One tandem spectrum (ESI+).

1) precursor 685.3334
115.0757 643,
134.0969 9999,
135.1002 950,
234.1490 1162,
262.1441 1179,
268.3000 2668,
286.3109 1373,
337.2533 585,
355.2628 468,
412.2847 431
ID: Low-mass fragments fit 134.0969 C9H12N+, 115.0757 C6H11O2+. Eluted at 11.5 min.

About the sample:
Organism: Fusarium fujikuroi
Instrument: Q Exactive
Treatment: conditioned medium of R. solanacearum GMI1000 (ralsolamycin producer)
Medium: high-nitrogen ICI medium (60 mM NH4NO3)
Material: culture extract
Study: Fusarium
Repository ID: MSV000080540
